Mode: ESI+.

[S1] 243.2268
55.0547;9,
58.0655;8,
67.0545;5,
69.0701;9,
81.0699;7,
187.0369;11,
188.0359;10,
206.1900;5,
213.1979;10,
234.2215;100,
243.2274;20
Not annotated. RT 3.4 min.

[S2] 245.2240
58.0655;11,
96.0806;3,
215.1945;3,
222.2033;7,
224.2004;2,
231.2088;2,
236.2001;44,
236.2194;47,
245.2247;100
Low-mass fragments fit 58.0655 C3H8N+. RT 3.4 min.

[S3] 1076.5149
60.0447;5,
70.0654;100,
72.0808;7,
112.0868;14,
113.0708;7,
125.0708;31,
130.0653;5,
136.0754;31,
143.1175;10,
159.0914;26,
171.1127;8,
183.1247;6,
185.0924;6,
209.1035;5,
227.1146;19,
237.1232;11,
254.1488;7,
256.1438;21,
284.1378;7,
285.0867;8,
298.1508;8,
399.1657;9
Low-mass fragments fit 171.1127 C8H15N2O2+, 159.0914 C10H11N2+, 143.1175 C7H15N2O+, 136.0754 C8H10NO+, 125.0708 C6H9N2O+, 113.0708 C5H9N2O+, 112.0868 C5H10N3+, 72.0808 C4H10N+, 70.0654 C4H8N+. RT 3.4 min.

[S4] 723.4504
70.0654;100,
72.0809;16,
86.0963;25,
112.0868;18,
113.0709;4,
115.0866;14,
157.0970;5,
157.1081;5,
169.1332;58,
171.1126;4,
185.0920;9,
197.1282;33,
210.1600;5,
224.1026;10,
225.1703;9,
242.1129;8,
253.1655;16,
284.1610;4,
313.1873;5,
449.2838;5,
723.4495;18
Ion formula probably C33H59N10O8+. RT 3.4 min.
Assigned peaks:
  723.4495 C33H59N10O8+ (precursor)
  253.1655 C12H21N4O2+
  242.1129 C10H16N3O4+
  225.1703 C11H21N4O+
  224.1026 C10H14N3O3+
  210.1600 C11H20N3O+
  197.1282 C10H17N2O2+
  185.0920 C8H13N2O3+
  171.1126 C8H15N2O2+
  169.1332 C9H17N2O+
  157.1081 C6H13N4O+
  157.0970 C7H13N2O2+
  115.0866 C5H11N2O+
  113.0709 C5H9N2O+
  112.0868 C5H10N3+
  86.0963 C5H12N+
  72.0809 C4H10N+
  70.0654 C4H8N+

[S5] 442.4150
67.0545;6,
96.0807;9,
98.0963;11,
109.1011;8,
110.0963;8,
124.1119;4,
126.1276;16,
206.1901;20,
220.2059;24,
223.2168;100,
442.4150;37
Ranked ion formulas (unconfirmed): C29H52N3+, score 0.63. If C29H52N3+: assigned ions: 223.2168 C14H27N2+, 220.2059 C15H26N+, 206.1901 C14H24N+, 126.1276 C8H16N+, 124.1119 C8H14N+, 110.0963 C7H12N+, 109.1011 C8H13+, 98.0963 C6H12N+, 96.0807 C6H10N+, 67.0545 C5H7+. RT 3.4 min.

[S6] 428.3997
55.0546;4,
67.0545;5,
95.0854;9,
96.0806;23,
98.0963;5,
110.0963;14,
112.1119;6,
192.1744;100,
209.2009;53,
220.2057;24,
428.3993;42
Ion formula probably C28H50N3+. RT 3.4 min.
Assigned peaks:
  428.3993 C28H50N3+ (precursor)
  220.2057 C15H26N+
  209.2009 C13H25N2+
  192.1744 C13H22N+
  112.1119 C7H14N+
  110.0963 C7H12N+
  98.0963 C6H12N+
  96.0806 C6H10N+
  95.0854 C7H11+
  67.0545 C5H7+
  55.0546 C4H7+

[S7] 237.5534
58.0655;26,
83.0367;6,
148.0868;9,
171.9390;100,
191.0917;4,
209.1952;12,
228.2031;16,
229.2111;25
No confident match or formula. RT 3.4 min.

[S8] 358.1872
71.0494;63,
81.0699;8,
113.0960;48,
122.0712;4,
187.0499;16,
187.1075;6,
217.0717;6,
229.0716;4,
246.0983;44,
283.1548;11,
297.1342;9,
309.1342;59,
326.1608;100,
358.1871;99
Ion C18H24N5O3+, likely [M+H]+ of C18H23N5O3; structure open. RT 3.4 min.
Assigned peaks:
  358.1871 C18H24N5O3+ (precursor)
  326.1608 C17H20N5O2+
  309.1342 C17H17N4O2+
  297.1342 C16H17N4O2+
  283.1548 C16H19N4O+
  246.0983 C11H12N5O2+
  229.0716 C11H9N4O2+
  217.0717 C10H9N4O2+
  187.1075 C8H15N2O3+
  187.0499 C10H7N2O2+
  122.0712 C6H8N3+
  113.0960 C7H13O+
  81.0699 C6H9+
  71.0494 C4H7O+

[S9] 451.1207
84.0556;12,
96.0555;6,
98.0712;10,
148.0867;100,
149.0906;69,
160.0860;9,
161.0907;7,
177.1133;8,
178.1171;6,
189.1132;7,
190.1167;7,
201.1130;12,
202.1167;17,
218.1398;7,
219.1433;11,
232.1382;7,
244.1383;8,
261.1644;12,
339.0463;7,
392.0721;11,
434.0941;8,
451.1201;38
Low-mass fragments fit 148.0867 C8H10N3+, 98.0712 C4H8N3+, 96.0555 C4H6N3+, 84.0556 C3H6N3+. RT 3.5 min.

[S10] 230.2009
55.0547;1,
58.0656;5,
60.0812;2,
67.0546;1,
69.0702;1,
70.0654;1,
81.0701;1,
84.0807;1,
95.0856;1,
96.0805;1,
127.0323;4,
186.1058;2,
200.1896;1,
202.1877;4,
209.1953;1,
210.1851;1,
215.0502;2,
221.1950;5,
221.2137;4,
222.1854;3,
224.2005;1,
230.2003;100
Mass differences fit CH2O to 200.1896. RT 3.5 min.

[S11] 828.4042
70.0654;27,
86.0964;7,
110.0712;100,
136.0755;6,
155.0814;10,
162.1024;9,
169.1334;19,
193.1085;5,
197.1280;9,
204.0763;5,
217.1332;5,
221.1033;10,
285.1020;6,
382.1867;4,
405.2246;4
Low-mass fragments fit 169.1334 C9H17N2O+, 162.1024 C9H12N3+, 155.0814 C7H11N2O2+, 136.0755 C8H10NO+, 110.0712 C5H8N3+, 86.0964 C5H12N+, 70.0654 C4H8N+. RT 3.5 min.

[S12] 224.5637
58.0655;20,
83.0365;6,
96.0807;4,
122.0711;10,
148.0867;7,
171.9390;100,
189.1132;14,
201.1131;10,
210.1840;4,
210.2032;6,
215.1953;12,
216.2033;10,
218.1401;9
No confident match or formula. RT 3.5 min.

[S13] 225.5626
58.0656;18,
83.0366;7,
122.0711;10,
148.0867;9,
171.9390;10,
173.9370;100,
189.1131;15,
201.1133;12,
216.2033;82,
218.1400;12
Unknown. RT 3.5 min.

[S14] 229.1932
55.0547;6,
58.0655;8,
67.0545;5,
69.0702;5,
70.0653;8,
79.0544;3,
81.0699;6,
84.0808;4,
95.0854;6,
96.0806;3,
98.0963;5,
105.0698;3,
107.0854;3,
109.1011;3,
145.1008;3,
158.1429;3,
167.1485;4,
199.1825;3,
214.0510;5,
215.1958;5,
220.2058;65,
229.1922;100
Low-mass fragments fit 145.1008 C11H13+, 109.1011 C8H13+, 107.0854 C8H11+, 105.0698 C8H9+, 95.0854 C7H11+, 81.0699 C6H9+, 70.0653 C4H8N+, 69.0702 C5H9+, 67.0545 C5H7+, 58.0655 C3H8N+, 55.0547 C4H7+. RT 3.5 min.

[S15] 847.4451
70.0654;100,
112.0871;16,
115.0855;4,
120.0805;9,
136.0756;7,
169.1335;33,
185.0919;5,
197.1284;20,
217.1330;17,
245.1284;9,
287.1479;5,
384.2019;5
Low-mass fragments fit 169.1335 C9H17N2O+, 136.0756 C8H10NO+, 120.0805 C8H10N+, 112.0871 C5H10N3+, 70.0654 C4H8N+. RT 3.6 min.

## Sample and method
Source given for the study: environmental samples
Mass spectrometer: Q Exactive
Method: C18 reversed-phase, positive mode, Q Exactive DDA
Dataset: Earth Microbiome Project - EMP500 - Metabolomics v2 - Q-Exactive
